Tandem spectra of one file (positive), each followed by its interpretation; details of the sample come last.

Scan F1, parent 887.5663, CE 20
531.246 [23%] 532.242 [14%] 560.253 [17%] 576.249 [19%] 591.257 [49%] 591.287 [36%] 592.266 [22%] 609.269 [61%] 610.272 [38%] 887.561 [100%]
Ion formula probably C55H75N4O6+. Estimated probability 0.55. RT 349 s.
Ranked candidates for C55H74N4O6 [M+H]+: Bacteriochlorophyll B, CC=C1c2cc3[nH]c4c(c3C)C(=O)C(C(=O)OC)c4c3nc(cc4[nH]c(cc(n2)C1C)c(C(C)=O)c4C)C(C)C3CCC(=O)OCC=C(C)CCCC(C)CCCC(C)CCCC(C)C 0.20; not listed 0.80
Peak assignments: 531.246 C31H35N2O6+; 532.242 C30H34N3O6+; 560.253 C35H34N3O4+; 576.249 C35H34N3O5+; 591.257 C35H35N4O5+; 591.287 C37H39N2O5+; 592.266 C37H38NO6+; 609.269 C35H37N4O6+; 887.561 precursor

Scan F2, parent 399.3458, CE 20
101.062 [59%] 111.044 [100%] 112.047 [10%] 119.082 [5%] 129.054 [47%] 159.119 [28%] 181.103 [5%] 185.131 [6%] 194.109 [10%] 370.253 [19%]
Ion formula probably C24H47O4+. This spectrum alone may not be enough to confirm it. Estimated probability 0.75. RT 209 s.
Ranked candidates for C24H46O4 [M+H]+: bis(7-methyloctyl) hexanedioate, CC(C)CCCCCCOC(=O)CCCCC(=O)OCCCCCCC(C)C 0.10; not listed 0.90
Peak assignments: 111.044 C6H7O2+; 129.054 C6H9O3+

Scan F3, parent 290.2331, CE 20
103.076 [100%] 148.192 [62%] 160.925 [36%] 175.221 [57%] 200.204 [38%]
Ion formula probably C15H32NO4+. Much of the strong signal is not assigned to this ion. RT 106 s.

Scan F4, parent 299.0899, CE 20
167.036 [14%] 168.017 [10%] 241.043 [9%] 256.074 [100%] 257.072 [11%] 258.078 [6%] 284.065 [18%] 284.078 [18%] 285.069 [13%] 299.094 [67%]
Likely Apigenin dimethyl ether, COc1ccc(-c2cc(=O)c3c(O)cc(OC)cc3o2)cc1 or a close isomer (C17H14O5, [M+H]+). Estimated probability 0.84. RT 46 s.
Ranked candidates for C17H14O5 [M+H]+: Apigenin dimethyl ether, COc1ccc(-c2cc(=O)c3c(O)cc(OC)cc3o2)cc1 0.35; COc1cccc(-c2cc(=O)c3c(O)cc(OC)cc3o2)c1 0.08; COc1ccc(-c2cc(=O)c3c(C)cc(O)cc3o2)cc1O 0.07; 5,7-dihydroxy-2-(4-methoxyphenyl)-6-methylchromen-4-one, COc1ccc(-c2cc(=O)c3c(O)c(C)c(O)cc3o2)cc1 0.04; not listed 0.46
Peak assignments: 256.074 C15H12O4+•; 299.094 precursor

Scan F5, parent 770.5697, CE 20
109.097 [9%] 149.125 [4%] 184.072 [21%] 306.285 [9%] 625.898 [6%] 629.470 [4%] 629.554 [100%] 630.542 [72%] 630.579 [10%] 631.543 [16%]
Ion formula probably C43H81NO8P+. This scan alone may not settle the call. Estimated probability 0.86. RT 280 s.
Peak assignments: 184.072 C5H15NO4P+; 629.554 C41H73O4+ (C2H8NO4P lost); 631.543 C37H76O5P+ (C6H5NO3 lost)

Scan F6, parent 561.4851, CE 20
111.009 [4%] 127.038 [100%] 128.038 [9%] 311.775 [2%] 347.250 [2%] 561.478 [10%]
Ion formula probably C36H65O4+. This scan alone may not settle the call. Estimated probability 0.79. RT 330 s.
Peak assignments: 127.038 C6H7O3+

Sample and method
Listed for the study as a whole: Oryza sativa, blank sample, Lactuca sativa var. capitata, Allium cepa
MS platform: Waters Xevo G2 Q-Tof
This injection: tissue: leaf, stem base; growth med: soil (promix and vermiculite); cultivar: Okayama saradana; organism: Lactuca sativa var. capitata
Dataset: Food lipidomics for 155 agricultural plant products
